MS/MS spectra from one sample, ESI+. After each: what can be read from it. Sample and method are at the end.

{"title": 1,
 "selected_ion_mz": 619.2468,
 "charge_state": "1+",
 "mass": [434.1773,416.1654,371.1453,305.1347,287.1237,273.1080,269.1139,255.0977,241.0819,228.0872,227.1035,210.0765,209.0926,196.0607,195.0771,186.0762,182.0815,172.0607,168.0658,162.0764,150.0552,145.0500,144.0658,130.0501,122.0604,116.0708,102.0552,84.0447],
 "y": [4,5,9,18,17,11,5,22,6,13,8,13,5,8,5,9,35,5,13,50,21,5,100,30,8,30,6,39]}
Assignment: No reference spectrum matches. Tentative formulas, best first: C25H39N4O14+ (100% of fragment height). Small ions: 168.0658 C8H10NO3+, 162.0764 C6H12NO4+, 145.0500 C6H9O4+, 144.0658 C6H10NO3+, 130.0501 C5H8NO3+, 122.0604 C7H8NO+, 116.0708 C5H10NO2+, 102.0552 C4H8NO2+, 84.0447 C4H6NO+. Commonly read as 84.0447 (glutamate or glutamine fragment), though other structures fit. Retention 226 s.

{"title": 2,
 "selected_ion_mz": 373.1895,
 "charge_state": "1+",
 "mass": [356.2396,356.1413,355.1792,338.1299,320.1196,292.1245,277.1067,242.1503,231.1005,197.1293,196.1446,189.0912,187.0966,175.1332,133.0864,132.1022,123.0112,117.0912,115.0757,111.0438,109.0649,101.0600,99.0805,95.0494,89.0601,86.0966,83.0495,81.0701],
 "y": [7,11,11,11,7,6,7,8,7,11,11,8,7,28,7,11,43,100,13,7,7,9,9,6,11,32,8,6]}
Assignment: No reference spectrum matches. No formula scored well. Mass differences fit H2O to 355.1792. Small ions: 133.0864 C6H13O3+, 132.1022 C6H14NO2+, 117.0912 C6H13O2+, 115.0757 C6H11O2+, 111.0438 C6H7O2+, 109.0649 C7H9O+, 101.0600 C5H9O2+, 99.0805 C6H11O+, 95.0494 C6H7O+, 89.0601 C4H9O2+, 86.0966 C5H12N+, 83.0495 C5H7O+, 81.0701 C6H9+. Commonly read as 86.0966 (leucine or isoleucine immonium), though other structures fit. Retention 248 s.

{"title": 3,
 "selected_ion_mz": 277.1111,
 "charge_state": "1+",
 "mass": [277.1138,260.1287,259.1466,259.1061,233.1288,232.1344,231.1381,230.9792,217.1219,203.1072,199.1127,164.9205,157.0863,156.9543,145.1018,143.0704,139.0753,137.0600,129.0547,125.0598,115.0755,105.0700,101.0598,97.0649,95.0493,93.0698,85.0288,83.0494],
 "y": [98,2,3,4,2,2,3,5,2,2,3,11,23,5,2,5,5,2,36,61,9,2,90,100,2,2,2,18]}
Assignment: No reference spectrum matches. Tentative formulas, best first: C12H21O5S+ (74% of fragment height). Small ions: 157.0863 C8H13O3+, 129.0547 C6H9O3+, 125.0598 C7H9O2+, 115.0755 C6H11O2+, 101.0598 C5H9O2+, 97.0649 C6H9O+, 83.0494 C5H7O+. Retention 43 s.

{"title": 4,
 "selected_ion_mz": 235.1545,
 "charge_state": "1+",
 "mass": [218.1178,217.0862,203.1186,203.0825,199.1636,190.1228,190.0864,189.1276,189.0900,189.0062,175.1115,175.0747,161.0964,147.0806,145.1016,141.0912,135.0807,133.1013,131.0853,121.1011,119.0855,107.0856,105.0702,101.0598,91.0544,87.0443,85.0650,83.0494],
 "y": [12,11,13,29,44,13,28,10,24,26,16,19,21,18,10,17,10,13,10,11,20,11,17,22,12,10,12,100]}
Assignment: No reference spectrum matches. No formula scored well. Small ions: 101.0598 C5H9O2+, 87.0443 C4H7O2+, 85.0650 C5H9O+. Retention 235 s.

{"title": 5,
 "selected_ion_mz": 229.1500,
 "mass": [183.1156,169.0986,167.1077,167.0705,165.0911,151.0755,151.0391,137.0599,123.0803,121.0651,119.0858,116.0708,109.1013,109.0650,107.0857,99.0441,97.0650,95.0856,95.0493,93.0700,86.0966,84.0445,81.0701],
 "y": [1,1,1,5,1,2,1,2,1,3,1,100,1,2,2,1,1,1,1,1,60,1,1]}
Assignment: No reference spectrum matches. No formula scored well. Small ions: 86.0966 C5H12N+. Commonly read as 86.0966 (leucine or isoleucine immonium), though other structures fit. Retention 141 s.

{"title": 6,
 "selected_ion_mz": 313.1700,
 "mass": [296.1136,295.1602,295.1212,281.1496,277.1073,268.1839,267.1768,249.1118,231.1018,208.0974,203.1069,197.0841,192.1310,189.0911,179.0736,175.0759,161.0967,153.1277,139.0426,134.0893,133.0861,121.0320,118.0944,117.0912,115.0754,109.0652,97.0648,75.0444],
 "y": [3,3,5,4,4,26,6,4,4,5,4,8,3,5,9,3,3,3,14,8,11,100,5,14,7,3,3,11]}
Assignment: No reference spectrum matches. No formula scored well. Small ions: 133.0861 C6H13O3+, 117.0912 C6H13O2+, 75.0444 C3H7O2+. Retention 223 s.

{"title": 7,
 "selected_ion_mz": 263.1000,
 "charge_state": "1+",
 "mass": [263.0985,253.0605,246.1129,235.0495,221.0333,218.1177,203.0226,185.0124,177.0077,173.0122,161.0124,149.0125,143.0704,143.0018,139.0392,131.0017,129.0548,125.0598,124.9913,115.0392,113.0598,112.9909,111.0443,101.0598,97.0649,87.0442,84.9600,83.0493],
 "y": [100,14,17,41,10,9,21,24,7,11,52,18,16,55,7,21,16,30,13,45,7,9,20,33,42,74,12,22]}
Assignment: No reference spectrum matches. No formula scored well. Small ions: 143.0704 C7H11O3+, 139.0392 C7H7O3+, 129.0548 C6H9O3+, 125.0598 C7H9O2+, 115.0392 C5H7O3+, 113.0598 C6H9O2+, 111.0443 C6H7O2+, 101.0598 C5H9O2+, 97.0649 C6H9O+, 87.0442 C4H7O2+, 83.0493 C5H7O+. Retention 56 s.

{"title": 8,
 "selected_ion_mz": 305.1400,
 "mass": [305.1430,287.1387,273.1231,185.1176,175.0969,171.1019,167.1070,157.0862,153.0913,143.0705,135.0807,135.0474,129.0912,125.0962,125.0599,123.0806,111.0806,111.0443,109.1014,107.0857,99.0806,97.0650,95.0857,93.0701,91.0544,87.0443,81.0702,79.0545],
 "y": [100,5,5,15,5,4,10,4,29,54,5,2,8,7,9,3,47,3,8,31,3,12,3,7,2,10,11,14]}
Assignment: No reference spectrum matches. No formula scored well. Small ions: 171.1019 C9H15O3+, 167.1070 C10H15O2+, 157.0862 C8H13O3+, 153.0913 C9H13O2+, 143.0705 C7H11O3+, 135.0807 C9H11O+, 129.0912 C7H13O2+, 125.0962 C8H13O+, 125.0599 C7H9O2+, 123.0806 C8H11O+, 111.0806 C7H11O+, 111.0443 C6H7O2+, 109.1014 C8H13+, 107.0857 C8H11+, 99.0806 C6H11O+, 97.0650 C6H9O+, 95.0857 C7H11+, 93.0701 C7H9+, 87.0443 C4H7O2+, 81.0702 C6H9+, 79.0545 C6H7+. Retention 224 s.

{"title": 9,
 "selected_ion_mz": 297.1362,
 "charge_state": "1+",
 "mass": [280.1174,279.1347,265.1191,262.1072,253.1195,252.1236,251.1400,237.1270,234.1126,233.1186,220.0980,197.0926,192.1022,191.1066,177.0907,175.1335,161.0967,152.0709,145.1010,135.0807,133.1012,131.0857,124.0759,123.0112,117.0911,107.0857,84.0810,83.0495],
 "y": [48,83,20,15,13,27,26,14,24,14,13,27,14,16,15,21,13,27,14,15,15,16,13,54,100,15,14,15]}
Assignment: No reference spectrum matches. No formula scored well. Small ions: 152.0709 C8H10NO2+, 145.1010 C11H13+, 135.0807 C9H11O+, 133.1012 C10H13+, 131.0857 C10H11+, 124.0759 C7H10NO+, 117.0911 C6H13O2+, 107.0857 C8H11+, 84.0810 C5H10N+, 83.0495 C5H7O+. Retention 193 s.

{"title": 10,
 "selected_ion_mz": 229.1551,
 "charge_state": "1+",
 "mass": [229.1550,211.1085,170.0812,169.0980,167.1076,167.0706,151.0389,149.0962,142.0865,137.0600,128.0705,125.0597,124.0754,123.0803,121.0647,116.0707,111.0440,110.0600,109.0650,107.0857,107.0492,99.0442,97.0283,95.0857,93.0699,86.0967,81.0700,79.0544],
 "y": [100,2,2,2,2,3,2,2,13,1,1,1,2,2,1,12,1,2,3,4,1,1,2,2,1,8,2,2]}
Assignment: C11H21N2O3+; most likely C11H20N2O3 as [M+H]+. No structure assigned. This scan alone may not settle the call. Retention 41 s.
Fragment ions: 229.1550 C11H21N2O3+ precursor; 170.0812 C8H12NO3+; 169.0980 C8H13N2O2+; 167.1076 C10H15O2+; 149.0962 C10H13O+; 142.0865 C7H12NO2+; 137.0600 C8H9O2+; 128.0705 C6H10NO2+; 125.0597 C7H9O2+; 124.0754 C7H10NO+; 123.0803 C8H11O+; 121.0647 C8H9O+; 116.0707 C5H10NO2+; 111.0440 C6H7O2+; 110.0600 C6H8NO+; 109.0650 C7H9O+; 107.0857 C8H11+; 107.0492 C7H7O+; 99.0442 C5H7O2+; 97.0283 C5H5O2+; 95.0857 C7H11+; 93.0699 C7H9+; 86.0967 C5H12N+; 81.0700 C6H9+; 79.0544 C6H7+

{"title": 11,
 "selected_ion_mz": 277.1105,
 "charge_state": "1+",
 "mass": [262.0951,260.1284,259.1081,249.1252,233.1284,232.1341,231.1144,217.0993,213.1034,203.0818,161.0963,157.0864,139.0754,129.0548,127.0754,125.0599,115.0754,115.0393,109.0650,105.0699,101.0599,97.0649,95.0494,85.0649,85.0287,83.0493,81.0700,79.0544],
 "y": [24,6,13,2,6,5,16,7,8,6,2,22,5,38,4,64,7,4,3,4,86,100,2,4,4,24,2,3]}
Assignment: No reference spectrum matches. Tentative formulas, best first: C12H21O5S+ (66% of fragment height). Small ions: 157.0864 C8H13O3+, 129.0548 C6H9O3+, 125.0599 C7H9O2+, 115.0754 C6H11O2+, 101.0599 C5H9O2+, 97.0649 C6H9O+, 83.0493 C5H7O+. Retention 110 s.

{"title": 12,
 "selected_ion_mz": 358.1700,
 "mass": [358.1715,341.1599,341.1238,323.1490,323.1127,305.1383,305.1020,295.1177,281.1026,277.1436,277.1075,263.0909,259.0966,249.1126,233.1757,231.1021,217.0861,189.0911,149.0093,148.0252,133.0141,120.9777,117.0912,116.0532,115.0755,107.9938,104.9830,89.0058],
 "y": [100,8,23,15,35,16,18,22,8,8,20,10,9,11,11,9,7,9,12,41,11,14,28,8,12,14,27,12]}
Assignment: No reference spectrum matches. No formula scored well. Small ions: 117.0912 C6H13O2+, 115.0755 C6H11O2+. Retention 244 s.

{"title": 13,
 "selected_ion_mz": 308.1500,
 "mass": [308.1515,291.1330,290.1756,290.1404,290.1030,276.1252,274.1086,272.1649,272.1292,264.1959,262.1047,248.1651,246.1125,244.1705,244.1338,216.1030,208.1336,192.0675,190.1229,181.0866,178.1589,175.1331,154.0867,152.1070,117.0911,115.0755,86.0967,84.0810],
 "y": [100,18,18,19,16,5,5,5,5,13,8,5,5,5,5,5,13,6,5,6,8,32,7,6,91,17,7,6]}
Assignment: Ion formula probably C16H22NO5+. Retention 191 s.
Fragment ions: 308.1515 C16H22NO5+ precursor; 274.1086 C15H16NO4+; 272.1292 C16H18NO3+; 246.1125 C14H16NO3+; 244.1338 C15H18NO2+; 216.1030 C13H14NO2+; 208.1336 C12H18NO2+; 190.1229 C12H16NO+; 181.0866 C10H13O3+; 178.1589 C12H20N+; 154.0867 C8H12NO2+; 152.1070 C9H14NO+; 117.0911 C6H13O2+; 115.0755 C6H11O2+; 86.0967 C5H12N+; 84.0810 C5H10N+

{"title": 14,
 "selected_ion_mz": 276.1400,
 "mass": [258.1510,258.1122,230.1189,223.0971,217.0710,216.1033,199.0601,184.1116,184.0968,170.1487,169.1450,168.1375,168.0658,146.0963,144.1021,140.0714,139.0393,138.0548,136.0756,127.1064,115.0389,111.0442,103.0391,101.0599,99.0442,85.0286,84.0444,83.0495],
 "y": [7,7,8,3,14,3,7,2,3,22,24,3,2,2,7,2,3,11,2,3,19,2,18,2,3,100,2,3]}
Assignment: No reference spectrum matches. No formula scored well. Retention 87 s.

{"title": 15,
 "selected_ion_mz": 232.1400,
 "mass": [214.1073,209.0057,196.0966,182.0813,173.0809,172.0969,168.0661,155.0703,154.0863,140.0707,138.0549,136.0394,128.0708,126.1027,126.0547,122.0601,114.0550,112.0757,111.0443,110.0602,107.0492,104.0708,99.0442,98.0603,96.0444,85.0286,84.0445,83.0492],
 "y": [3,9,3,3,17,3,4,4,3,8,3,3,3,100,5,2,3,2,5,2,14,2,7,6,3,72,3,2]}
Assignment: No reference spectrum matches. Tentative formulas, best first: C8H18N5O3+ (73% of fragment height). Small ions: 173.0809 C8H13O4+, 126.1027 C6H12N3+. Retention 63 s.

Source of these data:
Source given for the study: environmental samples
MS platform: Q Exactive
Run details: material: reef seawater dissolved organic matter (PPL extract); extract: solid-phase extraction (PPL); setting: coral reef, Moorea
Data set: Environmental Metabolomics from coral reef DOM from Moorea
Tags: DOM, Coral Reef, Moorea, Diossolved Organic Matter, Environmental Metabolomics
